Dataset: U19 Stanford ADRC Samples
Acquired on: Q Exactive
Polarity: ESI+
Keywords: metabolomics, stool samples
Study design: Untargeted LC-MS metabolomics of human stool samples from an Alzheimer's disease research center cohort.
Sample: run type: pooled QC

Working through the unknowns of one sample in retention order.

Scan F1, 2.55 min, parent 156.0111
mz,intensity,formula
57.0340,5,C3H5O+ loss of C3HNOS
58.0656,4,
65.0390,16,C5H5+ loss of CHNO2S
67.0546,5,
68.0498,13,C4H6N+ loss of C2O2S
69.0703,5,
71.0495,5,
72.9374,8,
79.0545,6,
86.0602,4,
90.9477,5,
92.0496,73,C6H6N+ loss of O2S
93.0700,8,
95.0494,5,
95.0856,22,
97.0078,5,
97.0650,23,
99.8712,4,
106.9920,6,
108.0446,100,C6H6NO+ loss of OS
109.0480,5,
109.0650,6,
109.1014,9,
110.0603,37,
111.0444,7,
111.0807,13,
112.0758,4,
113.1074,4,
113.9639,16,C3NO2S+ loss of C3H6
114.0916,6,
125.0030,8,
128.1073,5,
131.9748,4,
138.0555,5,
139.0760,5,
156.0115,6,precursor
Assignment: C6H6NO2S+; most likely C6H5NO2S as [M+H]+. No structure assigned.

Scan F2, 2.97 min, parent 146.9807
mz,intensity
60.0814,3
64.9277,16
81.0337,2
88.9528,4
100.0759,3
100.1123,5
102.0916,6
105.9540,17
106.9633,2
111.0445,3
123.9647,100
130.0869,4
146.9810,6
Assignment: Likely inorganic or metal-containing ion.

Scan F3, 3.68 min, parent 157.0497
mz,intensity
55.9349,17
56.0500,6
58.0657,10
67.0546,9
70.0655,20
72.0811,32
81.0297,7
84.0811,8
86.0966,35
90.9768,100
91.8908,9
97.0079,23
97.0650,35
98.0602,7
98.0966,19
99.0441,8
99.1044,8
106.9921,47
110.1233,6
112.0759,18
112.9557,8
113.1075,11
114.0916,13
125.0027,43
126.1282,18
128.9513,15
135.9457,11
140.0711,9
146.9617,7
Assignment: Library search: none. Formula: undetermined. Fragments with one fitting formula: 99.0441 C5H7O2+, 97.0650 C6H9O+, 67.0546 C5H7+.

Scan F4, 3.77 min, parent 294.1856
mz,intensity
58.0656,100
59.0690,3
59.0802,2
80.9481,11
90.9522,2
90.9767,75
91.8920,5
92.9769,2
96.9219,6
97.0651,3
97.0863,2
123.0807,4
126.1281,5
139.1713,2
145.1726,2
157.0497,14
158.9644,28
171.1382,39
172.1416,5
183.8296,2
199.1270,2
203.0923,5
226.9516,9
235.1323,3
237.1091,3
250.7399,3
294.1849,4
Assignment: The ion is C20H24NO+. This scan alone may not settle the call. Some main peaks are unassigned, so the spectrum may be mixed.

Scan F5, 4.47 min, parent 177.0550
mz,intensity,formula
58.0656,20,
58.9024,4,
68.0171,4,
69.8776,4,
73.0287,14,C3H5O2+
88.0216,6,
91.0543,11,C7H7+ loss of C3H2O3
102.0455,5,
117.0701,5,
119.0494,45,C8H7O+ loss of C2H2O2
132.0810,4,
141.0914,5,
149.0237,100,C8H5O3+ loss of C2H4
150.0269,8,
Assignment: [M+H-H2O]+ of C10H10O4, probably Monoethyl phthalate, CCOC(=O)c1ccccc1C(=O)O.
Chance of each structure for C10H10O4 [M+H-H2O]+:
- Monoethyl phthalate, CCOC(=O)c1ccccc1C(=O)O, p=0.72
- none of these, p=0.28

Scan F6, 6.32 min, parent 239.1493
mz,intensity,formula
50.9316,6,
55.0547,18,C4H7+
55.9117,8,
57.0704,17,C4H9+
58.0570,7,
58.0657,13,
58.9499,8,
60.0448,17,
60.9845,7,
61.0814,8,
62.9822,7,
69.0703,33,C5H9+
70.0367,8,
73.0288,28,C3H5O2+
83.0857,25,C6H11+
89.0598,100,C4H9O2+
90.9768,77,
91.8920,17,
93.0700,11,C7H9+
97.1012,13,C7H13+
109.0653,11,C7H9O+
109.1013,14,C8H13+
111.1171,22,C8H15+
121.1015,17,C9H13+
123.0807,25,C8H11O+
125.1330,10,C9H17+
133.0863,37,C6H13O3+
135.1174,12,
146.0603,51,
147.0681,27,
181.0500,15,
181.1956,11,
195.1234,22,C8H19O5+ loss of C2H4O
198.0921,22,
198.2220,43,
Assignment: [M+H]+ of C10H22O6; a weak lead is pentaethylene glycol, OCCOCCOCCOCCOCCO or something close to it.
Chance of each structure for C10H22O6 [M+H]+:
- pentaethylene glycol, OCCOCCOCCOCCOCCO, p=0.43
- none of these, p=0.57
